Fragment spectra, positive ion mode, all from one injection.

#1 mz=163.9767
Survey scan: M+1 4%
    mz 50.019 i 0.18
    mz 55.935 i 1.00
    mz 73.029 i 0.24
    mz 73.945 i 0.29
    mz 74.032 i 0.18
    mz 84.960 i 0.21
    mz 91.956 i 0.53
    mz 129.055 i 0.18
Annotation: Likely inorganic or metal-containing ion. Elutes at 225 s. CE 35.

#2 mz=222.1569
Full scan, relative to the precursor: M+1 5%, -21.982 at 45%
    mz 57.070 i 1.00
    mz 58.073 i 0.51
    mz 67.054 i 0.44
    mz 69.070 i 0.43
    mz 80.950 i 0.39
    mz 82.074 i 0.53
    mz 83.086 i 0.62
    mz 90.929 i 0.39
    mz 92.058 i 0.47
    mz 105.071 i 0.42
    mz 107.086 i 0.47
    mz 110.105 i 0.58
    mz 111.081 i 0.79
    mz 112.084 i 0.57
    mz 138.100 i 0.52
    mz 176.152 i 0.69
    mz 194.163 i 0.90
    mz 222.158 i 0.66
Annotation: Ion formula C14H21O2+; adduct and structure open. What was isolated is the M+1 isotope of that ion. Elutes at 227 s. CE 35.

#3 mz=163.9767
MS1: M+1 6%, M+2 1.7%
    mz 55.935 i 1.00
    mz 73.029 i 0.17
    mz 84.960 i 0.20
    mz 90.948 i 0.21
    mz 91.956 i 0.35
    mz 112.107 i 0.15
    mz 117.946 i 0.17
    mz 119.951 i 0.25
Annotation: Likely inorganic or metal-containing ion. Elutes at 230 s. CE 35.

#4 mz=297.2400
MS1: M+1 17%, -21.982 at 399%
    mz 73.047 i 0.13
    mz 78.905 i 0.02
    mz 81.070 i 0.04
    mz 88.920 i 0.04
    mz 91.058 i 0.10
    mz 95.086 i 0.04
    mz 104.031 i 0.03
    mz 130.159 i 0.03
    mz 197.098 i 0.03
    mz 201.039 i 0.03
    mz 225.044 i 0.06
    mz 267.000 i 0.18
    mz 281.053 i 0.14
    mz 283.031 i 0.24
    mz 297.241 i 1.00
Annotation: Ion formula C16H34NaO3+; adduct and structure open. Another ion of the same compound would help confirm this. Elutes at 230 s. CE 35.

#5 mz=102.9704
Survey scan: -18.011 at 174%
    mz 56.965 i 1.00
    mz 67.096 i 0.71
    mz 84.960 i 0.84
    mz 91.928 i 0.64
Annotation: Likely inorganic or metal-containing ion. Elutes at 227 s. CE 35.

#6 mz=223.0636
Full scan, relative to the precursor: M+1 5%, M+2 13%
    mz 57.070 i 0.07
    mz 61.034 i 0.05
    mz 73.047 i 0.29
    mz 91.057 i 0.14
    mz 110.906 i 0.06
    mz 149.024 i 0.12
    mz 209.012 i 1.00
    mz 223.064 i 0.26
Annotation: Likely metal adduct ion. Elutes at 229 s. CE 35.

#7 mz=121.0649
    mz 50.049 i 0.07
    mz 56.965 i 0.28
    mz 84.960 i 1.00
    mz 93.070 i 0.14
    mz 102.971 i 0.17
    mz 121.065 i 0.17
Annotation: Ion formula probably C8H9O+. The call may need more than this one scan. Some main peaks are unassigned, so the spectrum may be mixed. The spectrum may be mixed. Elutes at 231 s. CE 35.

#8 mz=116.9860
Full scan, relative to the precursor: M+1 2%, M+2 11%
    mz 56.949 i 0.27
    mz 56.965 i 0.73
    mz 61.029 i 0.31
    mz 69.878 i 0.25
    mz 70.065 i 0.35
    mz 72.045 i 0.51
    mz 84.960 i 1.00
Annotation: Likely inorganic or metal-containing ion. This scan alone may not settle the call. Elutes at 229 s. CE 35.

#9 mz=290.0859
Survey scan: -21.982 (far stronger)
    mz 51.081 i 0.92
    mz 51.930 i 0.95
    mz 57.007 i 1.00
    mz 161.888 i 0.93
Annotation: Ion formula C10H13N5NaO4+; adduct and structure open. Another ion of the same compound would help confirm this. Some main peaks are unassigned, so the spectrum may be mixed. Elutes at 227 s. CE 35.

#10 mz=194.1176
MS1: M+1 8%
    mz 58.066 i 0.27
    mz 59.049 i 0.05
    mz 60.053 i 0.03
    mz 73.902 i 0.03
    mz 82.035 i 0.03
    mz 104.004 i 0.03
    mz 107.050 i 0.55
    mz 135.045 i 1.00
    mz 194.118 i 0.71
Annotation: [M]+ of C11H16NO2; best candidate, uncertain: (4-carboxyphenyl)methyl-trimethylazanium, C[N+](C)(C)Cc1ccc(C(=O)O)cc1. Elutes at 226 s. CE 35.
Fragment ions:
- m/z 58.066 C3H8N+
- m/z 59.049 C3H7O+
- m/z 107.050 C7H7O+
- m/z 135.045 C8H7O2+
- m/z 194.118 C11H16NO2+ precursor
Candidates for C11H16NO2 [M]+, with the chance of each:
- (4-carboxyphenyl)methyl-trimethylazanium, C[N+](C)(C)Cc1ccc(C(=O)O)cc1 56%
- (3-carboxyphenyl)methyl-trimethylazanium, C[N+](C)(C)Cc1cccc(C(=O)O)c1 6%
- not listed 38%

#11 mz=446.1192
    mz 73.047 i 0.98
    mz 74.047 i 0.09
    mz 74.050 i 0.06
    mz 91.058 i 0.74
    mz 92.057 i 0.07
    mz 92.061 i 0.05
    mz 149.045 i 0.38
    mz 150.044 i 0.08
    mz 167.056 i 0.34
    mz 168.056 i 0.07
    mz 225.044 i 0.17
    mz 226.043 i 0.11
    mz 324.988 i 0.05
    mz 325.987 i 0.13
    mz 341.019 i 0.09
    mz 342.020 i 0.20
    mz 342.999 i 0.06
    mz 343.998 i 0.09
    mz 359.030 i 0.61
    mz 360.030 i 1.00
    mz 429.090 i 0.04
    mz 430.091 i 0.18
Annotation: Likely siloxane background ion. Elutes at 228 s. CE 35.

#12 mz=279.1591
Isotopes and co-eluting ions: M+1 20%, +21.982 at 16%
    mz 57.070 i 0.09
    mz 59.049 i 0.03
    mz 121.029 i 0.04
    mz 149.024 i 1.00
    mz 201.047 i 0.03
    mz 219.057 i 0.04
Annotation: Likely Dibutyl phthalate, CCCCOC(=O)c1ccccc1C(=O)OCCCC or a close isomer (C16H22O4, [M+H]+). Elutes at 229 s. CE 35.
Fragment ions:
- m/z 57.070 C4H9+
- m/z 121.029 C7H5O2+
- m/z 149.024 C8H5O3+
Candidates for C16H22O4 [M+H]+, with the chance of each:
- Dibutyl phthalate, CCCCOC(=O)c1ccccc1C(=O)OCCCC 82%
- Diisobutyl phthalate, CC(C)COC(=O)c1ccccc1C(=O)OCC(C)C 6%
- not listed 12%

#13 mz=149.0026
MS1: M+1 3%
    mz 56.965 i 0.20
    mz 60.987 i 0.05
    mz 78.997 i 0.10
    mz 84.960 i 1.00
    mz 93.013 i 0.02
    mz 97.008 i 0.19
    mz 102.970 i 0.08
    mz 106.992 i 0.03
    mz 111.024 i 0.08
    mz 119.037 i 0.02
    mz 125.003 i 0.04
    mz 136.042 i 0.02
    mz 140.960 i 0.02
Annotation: Probably not a sample metabolite as such: calcium adduct ion, CaC5H5N2O+. Elutes at 230 s. CE 35.

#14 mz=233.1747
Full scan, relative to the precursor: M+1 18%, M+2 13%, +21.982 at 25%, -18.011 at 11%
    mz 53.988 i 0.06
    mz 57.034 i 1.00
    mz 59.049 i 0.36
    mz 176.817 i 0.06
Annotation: Ion formula probably C12H25O4+. Elutes at 226 s. CE 35.
Fragment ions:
- m/z 57.034 C3H5O+
- m/z 59.049 C3H7O+
Candidates, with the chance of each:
- Tetrapropylene glycol, CC(O)COC(C)COC(C)COC(C)CO as [M+H-H2O]+ 6%
- 3-[3-(3-prop-2-enoxypropoxy)propoxy]propan-1-ol, C=CCOCCCOCCCOCCCO as [M+H]+ 6%
- CC=COC(C)COCC(C)OCC(C)O as [M+H]+ (in silico) 3%
- not listed 85%

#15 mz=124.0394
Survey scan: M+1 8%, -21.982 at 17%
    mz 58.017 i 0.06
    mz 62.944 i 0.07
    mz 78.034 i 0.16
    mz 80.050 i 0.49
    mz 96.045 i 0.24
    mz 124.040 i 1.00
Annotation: [M+H]+ of C6H5NO2; a weak lead is nicotinic acid, O=C(O)c1cccnc1 or something close to it. Elutes at 227 s. CE 35.
Fragment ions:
- m/z 78.034 C5H4N+
- m/z 80.050 C5H6N+
- m/z 96.045 C5H6NO+
- m/z 124.040 C6H6NO2+ precursor
Candidates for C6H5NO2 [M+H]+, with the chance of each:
- nicotinic acid, O=C(O)c1cccnc1 48%
- Isonicotinic acid, O=C(O)c1ccncc1 23%
- not listed 29%

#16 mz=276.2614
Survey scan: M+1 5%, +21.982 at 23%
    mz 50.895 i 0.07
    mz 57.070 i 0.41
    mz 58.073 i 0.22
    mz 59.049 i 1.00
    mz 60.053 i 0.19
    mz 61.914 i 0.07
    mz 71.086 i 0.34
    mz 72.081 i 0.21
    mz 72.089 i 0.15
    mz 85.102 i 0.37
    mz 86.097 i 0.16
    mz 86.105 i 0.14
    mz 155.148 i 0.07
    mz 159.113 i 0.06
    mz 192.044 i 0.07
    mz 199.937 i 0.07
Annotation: Low-mass fragments fit 72.081 C4H10N+, 71.086 C5H11+, 59.049 C3H7O+, 57.070 C4H9+. Elutes at 225 s. CE 35.

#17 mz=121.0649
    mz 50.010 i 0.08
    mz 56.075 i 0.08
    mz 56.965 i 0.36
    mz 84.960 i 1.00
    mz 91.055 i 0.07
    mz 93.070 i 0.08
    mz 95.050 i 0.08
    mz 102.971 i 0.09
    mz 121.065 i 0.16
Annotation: Ion formula probably C8H9O+. The call may need more than this one scan. Some main peaks are unassigned, so the spectrum may be mixed. The spectrum may be mixed. Elutes at 226 s. CE 35.

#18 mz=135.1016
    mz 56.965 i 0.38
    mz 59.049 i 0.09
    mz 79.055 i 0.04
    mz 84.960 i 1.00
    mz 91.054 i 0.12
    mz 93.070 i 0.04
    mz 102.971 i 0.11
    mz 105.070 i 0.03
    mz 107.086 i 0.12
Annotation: Ion formula probably C6H15O3+. Some main peaks are unassigned, so the spectrum may be mixed. The spectrum may be mixed. Elutes at 227 s. CE 35.

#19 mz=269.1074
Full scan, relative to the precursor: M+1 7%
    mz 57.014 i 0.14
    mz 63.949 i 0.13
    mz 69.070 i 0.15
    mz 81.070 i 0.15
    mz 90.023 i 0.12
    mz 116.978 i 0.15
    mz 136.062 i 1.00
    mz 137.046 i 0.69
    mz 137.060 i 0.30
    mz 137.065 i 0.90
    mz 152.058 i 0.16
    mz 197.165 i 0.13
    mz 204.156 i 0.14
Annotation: [M+H]+ of C10H13N5O4; best candidate, uncertain: Adenosine, Nc1ncnc2c1ncn2C1OC(CO)C(O)C1O. What was isolated is the M+1 isotope of that ion. Elutes at 229 s. CE 35.

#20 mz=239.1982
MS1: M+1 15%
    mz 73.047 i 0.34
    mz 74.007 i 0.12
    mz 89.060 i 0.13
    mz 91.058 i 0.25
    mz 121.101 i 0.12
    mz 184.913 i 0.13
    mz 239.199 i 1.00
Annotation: Likely siloxane background ion. This scan alone may not settle the call. Elutes at 230 s. CE 35.

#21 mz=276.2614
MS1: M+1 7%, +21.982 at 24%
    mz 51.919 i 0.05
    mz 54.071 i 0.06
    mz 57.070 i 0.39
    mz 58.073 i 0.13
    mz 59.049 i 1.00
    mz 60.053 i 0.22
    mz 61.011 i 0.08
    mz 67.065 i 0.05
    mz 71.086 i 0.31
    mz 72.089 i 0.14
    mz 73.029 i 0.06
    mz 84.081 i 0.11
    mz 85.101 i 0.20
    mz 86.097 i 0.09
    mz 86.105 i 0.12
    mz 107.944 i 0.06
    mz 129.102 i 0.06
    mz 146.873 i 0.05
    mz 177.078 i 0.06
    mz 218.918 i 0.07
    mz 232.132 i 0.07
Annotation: Low-mass fragments fit 73.029 C3H5O2+, 71.086 C5H11+, 59.049 C3H7O+, 57.070 C4H9+. Elutes at 231 s. CE 35.

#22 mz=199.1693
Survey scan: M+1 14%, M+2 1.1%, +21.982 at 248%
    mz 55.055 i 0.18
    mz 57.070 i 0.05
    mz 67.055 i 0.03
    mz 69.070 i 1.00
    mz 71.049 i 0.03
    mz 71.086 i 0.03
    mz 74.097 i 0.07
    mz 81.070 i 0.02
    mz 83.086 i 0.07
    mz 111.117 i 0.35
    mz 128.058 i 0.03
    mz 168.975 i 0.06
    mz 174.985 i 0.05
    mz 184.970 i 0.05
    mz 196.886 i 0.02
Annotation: Likely formula C12H22O2 ([M+H]+, ion C12H23O2+). Elutes at 228 s. CE 35.
Fragment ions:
- m/z 55.055 C4H7+
- m/z 57.070 C4H9+
- m/z 69.070 C5H9+
- m/z 83.086 C6H11+
- m/z 111.117 C8H15+

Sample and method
Organism: Vibrio cholerae
Mass spectrometer: Thermo Fusion Orbitrap
Method: rp pos
Material: bacterial cells
Strain: N16961 background
Sample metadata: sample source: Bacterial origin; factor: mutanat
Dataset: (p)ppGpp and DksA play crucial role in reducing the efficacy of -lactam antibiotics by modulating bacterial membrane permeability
